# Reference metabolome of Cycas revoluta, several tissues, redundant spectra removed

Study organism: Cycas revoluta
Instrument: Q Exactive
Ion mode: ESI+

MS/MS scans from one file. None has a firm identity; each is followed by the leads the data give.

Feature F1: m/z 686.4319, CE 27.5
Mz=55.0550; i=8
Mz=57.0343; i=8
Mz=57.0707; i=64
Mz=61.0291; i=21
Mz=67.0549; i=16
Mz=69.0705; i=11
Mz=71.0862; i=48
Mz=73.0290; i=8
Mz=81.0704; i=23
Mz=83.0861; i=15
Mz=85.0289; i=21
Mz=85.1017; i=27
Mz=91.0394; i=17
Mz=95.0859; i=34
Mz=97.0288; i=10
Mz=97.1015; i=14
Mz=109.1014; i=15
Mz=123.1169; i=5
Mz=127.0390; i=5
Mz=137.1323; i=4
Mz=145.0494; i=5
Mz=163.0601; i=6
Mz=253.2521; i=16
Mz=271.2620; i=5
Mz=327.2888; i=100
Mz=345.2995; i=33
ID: Best ion formula, uncertain: C32H64NO14+.
Fragment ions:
345.2995 C20H41O4+
327.2888 C20H39O3+
253.2521 C17H33O+
163.0601 C6H11O5+
145.0494 C6H9O4+
127.0390 C6H7O3+
123.1169 C9H15+
109.1014 C8H13+
97.1015 C7H13+
97.0288 C5H5O2+
95.0859 C7H11+
91.0394 C3H7O3+
85.1017 C6H13+
85.0289 C4H5O2+
83.0861 C6H11+
81.0704 C6H9+
73.0290 C3H5O2+
71.0862 C5H11+
69.0705 C5H9+
67.0549 C5H7+
61.0291 C2H5O2+
57.0707 C4H9+
57.0343 C3H5O+
55.0550 C4H7+

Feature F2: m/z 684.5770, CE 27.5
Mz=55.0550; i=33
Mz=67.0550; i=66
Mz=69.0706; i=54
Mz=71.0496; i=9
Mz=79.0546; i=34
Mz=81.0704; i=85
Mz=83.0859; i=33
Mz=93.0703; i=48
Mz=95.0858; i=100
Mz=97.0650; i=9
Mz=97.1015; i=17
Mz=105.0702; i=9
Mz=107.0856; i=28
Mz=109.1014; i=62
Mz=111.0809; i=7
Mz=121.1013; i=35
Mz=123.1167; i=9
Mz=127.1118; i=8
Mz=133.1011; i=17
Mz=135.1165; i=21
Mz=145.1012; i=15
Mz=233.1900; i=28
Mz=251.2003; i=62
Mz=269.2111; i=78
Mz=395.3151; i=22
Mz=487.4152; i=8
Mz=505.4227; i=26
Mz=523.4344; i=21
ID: Best ion formula, uncertain: C40H78NO7+. (p = 0.63).
Chance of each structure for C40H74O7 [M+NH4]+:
CCCCCCC=CCCCCCCCC(=O)OCC(COCCOCCOC)OC(=O)CCCCCCCC=CCCCCCC 0.18
CCCCCCC(O)CC=CCCCCCCCC(=O)OCCOCCOC(=O)CCCCCCCC=CCC(O)CCCCCC 0.06
not listed 0.76
Fragment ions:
523.4344 C32H59O5+
395.3151 C24H43O4+
269.2111 C16H29O3+
251.2003 C16H27O2+
233.1900 C16H25O+
145.1012 C11H13+
135.1165 C10H15+
133.1011 C10H13+
127.1118 C8H15O+
123.1167 C9H15+
121.1013 C9H13+
111.0809 C7H11O+
109.1014 C8H13+
107.0856 C8H11+
105.0702 C8H9+
97.1015 C7H13+
97.0650 C6H9O+
95.0858 C7H11+
93.0703 C7H9+
83.0859 C6H11+
81.0704 C6H9+
79.0546 C6H7+
71.0496 C4H7O+
69.0706 C5H9+
67.0550 C5H7+
55.0550 C4H7+

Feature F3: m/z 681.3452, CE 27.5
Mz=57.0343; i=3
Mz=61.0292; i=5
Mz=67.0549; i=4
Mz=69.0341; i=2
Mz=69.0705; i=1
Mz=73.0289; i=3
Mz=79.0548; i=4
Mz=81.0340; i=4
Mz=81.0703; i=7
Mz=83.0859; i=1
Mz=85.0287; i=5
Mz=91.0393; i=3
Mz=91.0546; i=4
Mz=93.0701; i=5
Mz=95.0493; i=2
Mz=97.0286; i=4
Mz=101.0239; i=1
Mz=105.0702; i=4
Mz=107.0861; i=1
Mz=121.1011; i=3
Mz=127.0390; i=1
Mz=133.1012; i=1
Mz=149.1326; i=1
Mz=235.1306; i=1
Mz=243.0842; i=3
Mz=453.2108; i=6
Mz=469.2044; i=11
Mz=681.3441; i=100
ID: Likely formula C33H54O13 ([M+Na]+, ion C33H54NaO13+). (p = 0.79).
Fragment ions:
681.3441 precursor
469.2044 C21H34NaO10+
243.0842 C9H16NaO6+
235.1306 C12H20NaO3+
149.1326 C11H17+
133.1012 C10H13+
127.0390 C6H7O3+
121.1011 C9H13+
107.0861 C8H11+
105.0702 C8H9+
101.0239 C4H5O3+
97.0286 C5H5O2+
95.0493 C6H7O+
93.0701 C7H9+
91.0546 C7H7+
91.0393 C3H7O3+
85.0287 C4H5O2+
83.0859 C6H11+
81.0703 C6H9+
81.0340 C5H5O+
79.0548 C6H7+
73.0289 C3H5O2+
69.0705 C5H9+
69.0341 C4H5O+
67.0549 C5H7+
61.0292 C2H5O2+
57.0343 C3H5O+
